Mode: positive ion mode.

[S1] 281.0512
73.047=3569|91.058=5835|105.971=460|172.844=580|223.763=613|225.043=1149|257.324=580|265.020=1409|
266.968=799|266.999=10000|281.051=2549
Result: Reads as siloxane background ion. Elutes at 302 s.

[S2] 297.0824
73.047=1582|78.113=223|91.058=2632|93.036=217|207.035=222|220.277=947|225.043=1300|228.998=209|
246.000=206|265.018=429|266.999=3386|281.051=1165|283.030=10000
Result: Likely iron adduct ion: FeC10H25O4S+. Elutes at 349 s.

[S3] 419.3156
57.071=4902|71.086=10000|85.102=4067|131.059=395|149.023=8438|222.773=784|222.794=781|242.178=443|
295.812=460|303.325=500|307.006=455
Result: C26H43O4+; most likely C26H42O4 as [M+H]+. No structure assigned. Elutes at 348 s.
Candidates for C26H42O4 [M+H]+, with the chance of each: Diisononyl phthalate, CC(C)CCCCCCOC(=O)c1ccccc1C(=O)OCCCCCCC(C)C (0.30); Bis(3,5,5-trimethylhexyl) phthalate, CC(CCOC(=O)c1ccccc1C(=O)OCCC(C)CC(C)(C)C)CC(C)(C)C (0.05); bis(2,4-dimethylheptyl) benzene-1,2-dicarboxylate, CCCC(C)CC(C)COC(=O)c1ccccc1C(=O)OCC(C)CC(C)CCC (0.03); none of these (0.62)
Assigned peaks: 149.023 C8H5O3+; 85.102 C6H13+; 71.086 C5H11+; 57.071 C4H9+

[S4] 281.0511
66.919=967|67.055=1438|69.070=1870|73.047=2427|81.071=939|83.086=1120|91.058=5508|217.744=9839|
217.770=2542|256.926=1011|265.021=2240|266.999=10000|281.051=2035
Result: Reads as siloxane background ion. This scan alone may not settle the call. Elutes at 357 s.

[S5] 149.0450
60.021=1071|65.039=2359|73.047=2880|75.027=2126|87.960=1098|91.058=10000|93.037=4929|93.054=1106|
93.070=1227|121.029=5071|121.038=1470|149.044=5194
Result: Not annotated. Elutes at 327 s.

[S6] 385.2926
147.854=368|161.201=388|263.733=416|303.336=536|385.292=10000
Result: Composition C20H42NaO5+; not identified further. This ion alone may not settle the call. Elutes at 354 s.

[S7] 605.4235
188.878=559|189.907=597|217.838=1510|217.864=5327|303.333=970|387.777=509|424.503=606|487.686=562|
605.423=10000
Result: Composition C30H62NaO10+; not identified further. This ion alone may not settle the call. Elutes at 352 s.

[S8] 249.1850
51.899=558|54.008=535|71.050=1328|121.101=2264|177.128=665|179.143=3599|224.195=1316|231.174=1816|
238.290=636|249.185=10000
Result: C16H25O2+; most likely C16H24O2 as [M+H]+. No structure assigned. Elutes at 317 s.
Assigned peaks: 249.185 precursor; 231.174 C16H23O+; 179.143 C12H19O+; 177.128 C12H17O+; 121.101 C9H13+; 71.050 C4H7O+

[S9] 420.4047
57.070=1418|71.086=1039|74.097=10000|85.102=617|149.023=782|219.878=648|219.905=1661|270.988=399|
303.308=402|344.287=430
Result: By mass alone: 85.102 C6H13+, 74.097 C4H12N+, 71.086 C5H11+, 57.070 C4H9+. Elutes at 369 s.

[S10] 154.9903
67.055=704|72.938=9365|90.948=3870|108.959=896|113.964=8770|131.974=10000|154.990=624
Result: Reads as inorganic or metal-containing ion. Elutes at 356 s.

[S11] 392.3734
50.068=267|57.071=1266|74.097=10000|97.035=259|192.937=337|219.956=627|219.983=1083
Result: Best ion formula, uncertain: C22H50NO4+. This scan alone may not settle the call. Elutes at 357 s.
Assigned peaks: 74.097 C4H12N+; 57.071 C4H9+

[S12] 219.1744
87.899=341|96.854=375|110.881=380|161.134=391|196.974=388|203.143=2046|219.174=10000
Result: Best ion formula, uncertain: C15H23O+. Elutes at 350 s.
Assigned peaks: 219.174 precursor; 203.143 C14H19O+

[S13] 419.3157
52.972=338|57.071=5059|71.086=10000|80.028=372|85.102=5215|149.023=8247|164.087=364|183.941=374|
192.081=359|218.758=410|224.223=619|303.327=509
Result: C26H43O4+; most likely C26H42O4 as [M+H]+. No structure assigned. Elutes at 306 s.
Candidates for C26H42O4 [M+H]+, with the chance of each: Diisononyl phthalate, CC(C)CCCCCCOC(=O)c1ccccc1C(=O)OCCCCCCC(C)C (0.30); Bis(3,5,5-trimethylhexyl) phthalate, CC(CCOC(=O)c1ccccc1C(=O)OCCC(C)CC(C)(C)C)CC(C)(C)C (0.05); bis(2,4-dimethylheptyl) benzene-1,2-dicarboxylate, CCCC(C)CC(C)COC(=O)c1ccccc1C(=O)OCC(C)CC(C)CCC (0.03); none of these (0.62)
Assigned peaks: 149.023 C8H5O3+; 85.102 C6H13+; 71.086 C5H11+; 57.071 C4H9+

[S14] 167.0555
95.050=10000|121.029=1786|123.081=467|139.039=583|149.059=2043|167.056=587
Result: No annotation. Elutes at 307 s.

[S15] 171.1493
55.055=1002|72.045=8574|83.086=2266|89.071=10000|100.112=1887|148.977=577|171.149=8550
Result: C9H19N2O+; most likely C9H18N2O as [M+H]+. No structure assigned. Elutes at 311 s.
Candidates for C9H18N2O [M+H]+, with the chance of each: 3-Cyclohexyl-1,1-dimethylurea, CN(C)C(=O)NC1CCCCC1 (0.28); none of these (0.72)
Assigned peaks: 171.149 precursor; 100.112 C6H14N+; 89.071 C3H9N2O+; 83.086 C6H11+; 72.045 C3H6NO+; 55.055 C4H7+

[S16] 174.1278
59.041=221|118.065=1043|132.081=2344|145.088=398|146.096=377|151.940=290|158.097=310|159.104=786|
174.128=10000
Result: Tentatively 2,2,4-Trimethyl-1,2-dihydroquinoline, CC1=CC(C)(C)Nc2ccccc21 (C12H15N, [M+H]+). Elutes at 330 s.
Candidates for C12H15N [M+H]+, with the chance of each: 2,2,4-Trimethyl-1,2-dihydroquinoline, CC1=CC(C)(C)Nc2ccccc21 (0.65); none of these (0.35)
Assigned peaks: 174.128 precursor; 159.104 C11H13N+•; 158.097 C11H12N+; 146.096 C10H12N+; 145.088 C10H11N+•; 132.081 C9H10N+; 118.065 C8H8N+

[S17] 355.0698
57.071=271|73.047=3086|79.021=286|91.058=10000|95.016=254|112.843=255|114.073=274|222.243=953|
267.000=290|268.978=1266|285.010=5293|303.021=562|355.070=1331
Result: Reads as siloxane background ion. Elutes at 350 s.

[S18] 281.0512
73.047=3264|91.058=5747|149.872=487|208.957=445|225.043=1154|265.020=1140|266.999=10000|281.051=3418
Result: Reads as siloxane background ion. Elutes at 323 s.

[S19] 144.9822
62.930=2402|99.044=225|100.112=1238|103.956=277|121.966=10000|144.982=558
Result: Reads as inorganic or metal-containing ion. Elutes at 366 s.

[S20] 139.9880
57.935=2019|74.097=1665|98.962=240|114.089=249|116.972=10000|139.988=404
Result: Reads as inorganic or metal-containing ion. This scan alone may not settle the call. Elutes at 345 s.

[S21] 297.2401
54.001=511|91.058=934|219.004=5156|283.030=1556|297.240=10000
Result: Reads as siloxane background ion. This scan alone may not settle the call. Elutes at 357 s.

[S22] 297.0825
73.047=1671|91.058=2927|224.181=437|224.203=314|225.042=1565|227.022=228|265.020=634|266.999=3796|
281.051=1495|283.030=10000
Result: Likely iron adduct ion: FeC10H25O4S+. Elutes at 323 s.

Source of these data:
Mass spectrometer: Q Exactive HF
Run details: method: C18 LC-MS positive mode, Q Exactive HF, DDA; run type: blank
Project: Botrytis-Bacillus - Interaction
